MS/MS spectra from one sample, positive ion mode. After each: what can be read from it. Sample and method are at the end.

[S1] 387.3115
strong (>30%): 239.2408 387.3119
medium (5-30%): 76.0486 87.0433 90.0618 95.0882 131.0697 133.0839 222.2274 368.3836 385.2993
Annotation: Ion formula probably C22H43O5+. A better scan would help confirm this. Eluted at 409 s.

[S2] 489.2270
strong (>30%): 105.0704 [C8H9+] 487.3583
medium (5-30%): 89.0579 106.0720 119.0510 131.0669 132.0763 133.0866 135.0777 159.1026 [C8H15O3+] 159.1288 177.1139 203.1066 [C13H15O2+] 220.0812 229.0887 238.1859 249.1096 250.1223 276.3001 282.8848 293.0998 [C15H17O6+] 341.3179 342.3084 384.1442 426.1696 487.3081
weak (<5%): 261.2136 397.1867
Annotation: Ion formula probably C30H33O6+. Another ion of the same compound would help confirm this. Eluted at 413 s.

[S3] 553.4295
strong (>30%): 89.0600 [C4H9O2+] 117.0916 [C6H13O2+] 133.0846 [C6H13O3+] 177.1126 [C8H17O4+] 315.2903 [C19H39O3+] 371.2344 553.4337 [C29H61O9+ precursor]
medium (5-30%): 87.0425 100.0477 103.0746 [C5H11O2+] 111.1179 [C8H15+] 124.0823 131.0726 157.0884 168.1046 175.1338 [C9H19O3+] 176.1374 178.1280 193.1071 [C8H17O5+] 221.1453 255.2334 [C16H31O2+] 271.2661 289.2096 327.1916 373.2557 377.3183 393.2098 398.2610
Annotation: Ion formula probably C29H61O9+. A better scan would help confirm this. Eluted at 414 s.

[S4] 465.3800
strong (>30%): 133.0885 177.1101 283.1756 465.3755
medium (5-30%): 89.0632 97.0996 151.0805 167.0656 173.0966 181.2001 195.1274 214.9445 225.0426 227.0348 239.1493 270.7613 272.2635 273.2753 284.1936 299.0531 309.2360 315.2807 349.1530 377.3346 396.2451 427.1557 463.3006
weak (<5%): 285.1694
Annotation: Ion formula probably C25H53O7+. A better scan would help confirm this. Some main peaks are unassigned, so the spectrum may be mixed. Eluted at 416 s.

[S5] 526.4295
strong (>30%): 133.0853 509.4062 [C27H57O8+ loss of NH3] 526.4306 [C27H60NO8+ precursor]
medium (5-30%): 113.0584 [C6H9O2+] 115.0775 117.0910 [C6H13O2+] 146.0925 161.1100 177.1128 223.0181 315.2867 327.2059 395.0908 510.4053 511.4155
weak (<5%): 87.0442 [C4H7O2+] 89.0661 99.0824 134.0867 178.1165 193.9852 199.1188 221.1302 239.1479 [C10H23O6+] 259.1088 316.2860 341.3153 353.2235
Annotation: C27H60NO8+; most likely C27H56O8 as [M+NH4]+. No structure assigned. Likely class: Organooxygen compounds. A better scan would help confirm this. Eluted at 415 s.
Chance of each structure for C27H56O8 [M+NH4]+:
CCCCCCCCCCCCCOCCOCCOCCOCCOCCOCCOCCO 0.18
CC(C)CCCCCCCCCCOCCOCCOCCOCCOCCOCCOCCO 0.13
other 0.69

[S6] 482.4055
strong (>30%): 283.1755 [C12H27O7+] 465.3793 [C25H53O7+ loss of NH3] 482.4033 [C25H56NO7+ precursor]
medium (5-30%): 133.0820 151.1008 223.1507 271.2651 297.0858 315.2947 466.3805
weak (<5%): 89.0585 93.0738 99.1156 131.0722 138.0826 140.0656 175.1355 177.1087 183.2099 [C13H27+] 221.1437 227.2330 295.2096 316.2809 339.1504 353.2115 367.2498 421.3544 467.3908
Annotation: Ion formula probably C25H56NO7+. Another ion of the same compound would help confirm this. Eluted at 416 s.

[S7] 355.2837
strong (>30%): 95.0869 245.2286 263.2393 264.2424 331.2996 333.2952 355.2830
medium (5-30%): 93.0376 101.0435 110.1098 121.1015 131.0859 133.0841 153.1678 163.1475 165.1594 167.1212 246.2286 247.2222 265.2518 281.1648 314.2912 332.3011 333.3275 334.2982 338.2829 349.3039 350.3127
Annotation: The ion is C21H39O4+. A better scan would help confirm this. Eluted at 411 s.

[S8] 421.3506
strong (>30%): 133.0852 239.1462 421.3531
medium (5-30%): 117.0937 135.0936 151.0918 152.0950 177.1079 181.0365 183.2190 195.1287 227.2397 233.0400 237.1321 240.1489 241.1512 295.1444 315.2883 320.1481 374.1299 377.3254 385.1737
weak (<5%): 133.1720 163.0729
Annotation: Ion formula probably C23H49O6+. A better scan would help confirm this. Some main peaks are unassigned, so the spectrum may be mixed. Eluted at 417 s.

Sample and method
Species: Homo sapiens
Mass spectrometer: maXis
Preparation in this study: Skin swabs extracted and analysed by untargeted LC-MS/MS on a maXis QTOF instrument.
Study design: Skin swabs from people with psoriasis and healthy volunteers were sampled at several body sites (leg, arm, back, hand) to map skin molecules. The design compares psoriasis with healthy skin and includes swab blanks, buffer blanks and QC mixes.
Material: skin swab
Clinical group: psoriasis
Project: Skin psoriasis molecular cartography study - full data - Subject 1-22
Tags: Skin, Psoriasis
